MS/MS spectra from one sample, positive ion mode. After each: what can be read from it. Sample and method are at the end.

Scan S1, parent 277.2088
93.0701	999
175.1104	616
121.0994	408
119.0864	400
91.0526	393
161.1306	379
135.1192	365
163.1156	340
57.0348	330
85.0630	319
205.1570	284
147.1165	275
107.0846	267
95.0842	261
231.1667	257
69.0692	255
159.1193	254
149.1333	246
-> Mass differences fit C2H6O to 231.1667. Small ions: 69.0692 C5H9+. Eluted at 9.7 min.

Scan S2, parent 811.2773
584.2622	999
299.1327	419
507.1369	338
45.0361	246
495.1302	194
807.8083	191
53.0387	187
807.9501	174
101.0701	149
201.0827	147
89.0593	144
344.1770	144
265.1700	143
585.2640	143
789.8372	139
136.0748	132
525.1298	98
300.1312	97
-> Small ions: 101.0701 C4H9N2O+, 89.0593 C4H9O2+, 53.0387 C4H5+. Eluted at 9.7 min.

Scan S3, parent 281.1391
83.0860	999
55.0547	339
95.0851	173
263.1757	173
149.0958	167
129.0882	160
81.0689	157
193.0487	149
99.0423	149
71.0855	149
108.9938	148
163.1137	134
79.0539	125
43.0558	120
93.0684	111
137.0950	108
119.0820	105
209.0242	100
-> Mass differences fit C5H8O4 to 149.0958. C15H21O5+; most likely C15H20O5 as [M+H]+. No structure assigned. Eluted at 9.3 min.

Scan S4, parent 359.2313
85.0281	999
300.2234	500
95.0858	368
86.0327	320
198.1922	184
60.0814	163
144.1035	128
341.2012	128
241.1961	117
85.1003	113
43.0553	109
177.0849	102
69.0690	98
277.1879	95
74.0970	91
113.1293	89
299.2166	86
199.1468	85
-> Best ion formula, uncertain: C16H31N4O5+. This spectrum alone may not be enough to confirm it. Eluted at 9.6 min.
Ranked candidates for C16H30N4O5 [M+H]+: Gln-Val-Leu, CC(C)CC(NC(=O)C(NC(=O)C(N)CCC(N)=O)C(C)C)C(=O)O 0.27 | Gln-Val-Ile, CCC(C)C(NC(=O)C(NC(=O)C(N)CCC(N)=O)C(C)C)C(=O)O 0.08 | something else 0.65

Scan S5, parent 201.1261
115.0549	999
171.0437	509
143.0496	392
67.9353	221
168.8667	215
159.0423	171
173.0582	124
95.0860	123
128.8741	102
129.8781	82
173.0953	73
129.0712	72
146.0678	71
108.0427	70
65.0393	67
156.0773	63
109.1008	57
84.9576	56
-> Small ions: 109.1008 C8H13+, 95.0860 C7H11+, 65.0393 C5H5+. Eluted at 9.4 min.

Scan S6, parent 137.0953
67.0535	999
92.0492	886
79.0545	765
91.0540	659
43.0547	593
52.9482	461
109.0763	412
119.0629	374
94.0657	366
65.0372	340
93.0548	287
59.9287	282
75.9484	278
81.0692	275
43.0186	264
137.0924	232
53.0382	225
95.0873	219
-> Mass differences fit C2H6O to 91.0540. Best ion formula, uncertain: C9H13O+. Eluted at 9.4 min.

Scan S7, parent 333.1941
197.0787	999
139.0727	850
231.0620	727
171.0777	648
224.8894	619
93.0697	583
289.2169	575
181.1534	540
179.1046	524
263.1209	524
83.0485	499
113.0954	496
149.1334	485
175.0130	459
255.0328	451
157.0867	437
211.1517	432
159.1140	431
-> Small ions: 149.1334 C11H17+, 93.0697 C7H9+. Eluted at 9.8 min.

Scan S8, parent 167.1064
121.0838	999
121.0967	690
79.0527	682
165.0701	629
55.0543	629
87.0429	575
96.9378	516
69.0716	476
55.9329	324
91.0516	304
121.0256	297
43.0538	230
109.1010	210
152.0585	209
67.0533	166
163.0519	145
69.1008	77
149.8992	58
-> Fragment formulas: 109.1010 C8H13+, 87.0429 C4H7O2+, 55.0543 C4H7+, 43.0538 C3H7+. Best ion formula, uncertain: C10H15O2+. Much of the strong signal is not assigned to this ion. Eluted at 9.4 min.

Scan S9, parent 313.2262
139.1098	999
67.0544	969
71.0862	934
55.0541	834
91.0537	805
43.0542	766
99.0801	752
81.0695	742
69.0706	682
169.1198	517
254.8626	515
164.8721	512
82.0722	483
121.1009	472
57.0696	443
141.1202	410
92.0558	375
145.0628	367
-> Small ions: 71.0862 C5H11+, 67.0544 C5H7+, 55.0541 C4H7+. Eluted at 9.4 min.

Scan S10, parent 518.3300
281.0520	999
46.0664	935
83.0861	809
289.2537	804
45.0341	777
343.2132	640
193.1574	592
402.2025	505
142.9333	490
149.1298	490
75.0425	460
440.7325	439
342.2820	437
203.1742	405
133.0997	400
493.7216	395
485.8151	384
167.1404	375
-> Small ions: 83.0861 C6H11+, 45.0341 C2H5O+. Eluted at 9.6 min.

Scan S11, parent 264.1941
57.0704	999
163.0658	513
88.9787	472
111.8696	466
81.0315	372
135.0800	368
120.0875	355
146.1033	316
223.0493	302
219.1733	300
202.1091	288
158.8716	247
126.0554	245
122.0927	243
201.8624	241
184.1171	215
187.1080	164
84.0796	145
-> Mass differences fit CH3NO to 219.1733. Small ions: 84.0796 C5H10N+, 57.0704 C4H9+. Eluted at 9.6 min.

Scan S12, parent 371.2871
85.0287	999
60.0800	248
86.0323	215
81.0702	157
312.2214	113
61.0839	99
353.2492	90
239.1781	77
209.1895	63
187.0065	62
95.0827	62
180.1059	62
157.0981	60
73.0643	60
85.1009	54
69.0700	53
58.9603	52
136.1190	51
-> Small ions: 85.0287 C4H5O2+, 81.0702 C6H9+, 60.0800 C3H10N+. Eluted at 9.6 min.

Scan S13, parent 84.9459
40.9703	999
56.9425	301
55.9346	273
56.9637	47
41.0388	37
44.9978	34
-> Reads as inorganic or metal-containing ion. Eluted at 9.3 min.

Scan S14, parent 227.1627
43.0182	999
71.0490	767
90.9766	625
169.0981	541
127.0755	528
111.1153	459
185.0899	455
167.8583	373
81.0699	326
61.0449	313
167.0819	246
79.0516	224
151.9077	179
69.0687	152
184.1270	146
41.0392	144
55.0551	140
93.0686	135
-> Best ion formula, uncertain: C13H23O3+. This spectrum alone may not be enough to confirm it. Eluted at 9.8 min.

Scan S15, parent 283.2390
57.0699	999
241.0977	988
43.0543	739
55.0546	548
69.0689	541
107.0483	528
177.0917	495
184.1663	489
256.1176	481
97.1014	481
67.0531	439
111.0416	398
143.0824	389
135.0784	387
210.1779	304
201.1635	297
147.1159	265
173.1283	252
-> Small ions: 57.0699 C4H9+, 55.0546 C4H7+, 43.0543 C3H7+. Eluted at 9.6 min.

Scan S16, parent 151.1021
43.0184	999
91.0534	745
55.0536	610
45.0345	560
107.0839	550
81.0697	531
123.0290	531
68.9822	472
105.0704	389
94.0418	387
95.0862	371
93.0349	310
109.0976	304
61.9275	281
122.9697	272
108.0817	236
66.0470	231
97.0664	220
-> Small ions: 108.0817 C7H10N+. Eluted at 9.5 min.

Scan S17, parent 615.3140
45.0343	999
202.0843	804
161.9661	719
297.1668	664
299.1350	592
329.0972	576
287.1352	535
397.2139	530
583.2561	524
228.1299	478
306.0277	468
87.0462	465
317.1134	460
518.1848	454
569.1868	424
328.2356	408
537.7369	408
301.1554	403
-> Best ion formula, uncertain: C33H44N4NaO6+. This ion alone may not settle the call. Eluted at 9.7 min.

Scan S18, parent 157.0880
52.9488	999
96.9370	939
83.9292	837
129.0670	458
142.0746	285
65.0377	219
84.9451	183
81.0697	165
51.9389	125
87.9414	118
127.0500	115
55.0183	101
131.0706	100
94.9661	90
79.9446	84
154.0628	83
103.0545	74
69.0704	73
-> Small ions: 103.0545 C8H7+, 81.0697 C6H9+, 55.0183 C3H3O+. Eluted at 9.7 min.

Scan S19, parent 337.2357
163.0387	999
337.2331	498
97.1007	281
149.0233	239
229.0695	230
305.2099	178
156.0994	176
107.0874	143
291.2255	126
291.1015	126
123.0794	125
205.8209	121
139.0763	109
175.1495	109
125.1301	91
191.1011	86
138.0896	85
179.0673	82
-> Mass differences fit CH4O to 305.2099. Best ion formula, uncertain: C20H33O4+. This spectrum alone may not be enough to confirm it. Eluted at 9.4 min.

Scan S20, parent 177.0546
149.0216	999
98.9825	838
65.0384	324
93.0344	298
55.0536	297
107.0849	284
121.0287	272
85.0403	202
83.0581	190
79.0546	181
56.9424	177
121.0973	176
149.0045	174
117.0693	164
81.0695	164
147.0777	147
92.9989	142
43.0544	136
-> Assigned ions: 121.0287 C7H5O2+, 93.0344 C6H5O+, 65.0384 C5H5+. C10H9O3+; most likely C10H8O3 as [M+H]+. No structure assigned. Much of the strong signal is not assigned to this ion. Eluted at 9.7 min.

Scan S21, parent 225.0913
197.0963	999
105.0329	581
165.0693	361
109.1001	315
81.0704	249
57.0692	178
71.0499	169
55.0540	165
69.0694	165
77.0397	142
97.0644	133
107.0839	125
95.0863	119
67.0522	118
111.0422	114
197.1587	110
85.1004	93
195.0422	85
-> Mass differences fit CO to 197.0963, C2H4O2 to 165.0693. Fragments: 197.0963 C14H13O+, 165.0693 C13H9+, 105.0329 C7H5O+, 71.0499 C4H7O+. C15H13O2+; most likely C15H12O2 as [M+H]+. No structure assigned. Eluted at 9.5 min.

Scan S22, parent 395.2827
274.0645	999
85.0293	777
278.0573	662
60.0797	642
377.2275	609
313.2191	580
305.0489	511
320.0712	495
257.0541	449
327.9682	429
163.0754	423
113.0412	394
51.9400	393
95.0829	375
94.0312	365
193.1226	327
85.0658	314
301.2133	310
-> Small ions: 85.0658 C5H9O+, 85.0293 C4H5O2+, 60.0797 C3H10N+. Eluted at 9.7 min.

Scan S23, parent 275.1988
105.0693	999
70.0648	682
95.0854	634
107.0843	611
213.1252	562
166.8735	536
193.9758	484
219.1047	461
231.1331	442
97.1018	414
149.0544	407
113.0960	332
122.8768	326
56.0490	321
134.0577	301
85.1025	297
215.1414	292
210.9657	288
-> Small ions: 105.0693 C8H9+, 95.0854 C7H11+, 70.0648 C4H8N+. Eluted at 9.4 min.

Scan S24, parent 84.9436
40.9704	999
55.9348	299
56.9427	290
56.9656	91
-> Reads as inorganic or metal-containing ion. Eluted at 9.4 min.

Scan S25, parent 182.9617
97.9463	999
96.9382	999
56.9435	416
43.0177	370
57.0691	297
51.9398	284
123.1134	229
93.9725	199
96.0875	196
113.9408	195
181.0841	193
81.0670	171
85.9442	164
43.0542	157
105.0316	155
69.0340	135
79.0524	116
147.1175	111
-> Unknown. Eluted at 9.5 min.

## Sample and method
Sample origin: Homo sapiens
Instrument: 6545 Q-TOF LC/MS
Sample metadata: dose: 5 uL injection; method: reversed-phase LC
Dataset: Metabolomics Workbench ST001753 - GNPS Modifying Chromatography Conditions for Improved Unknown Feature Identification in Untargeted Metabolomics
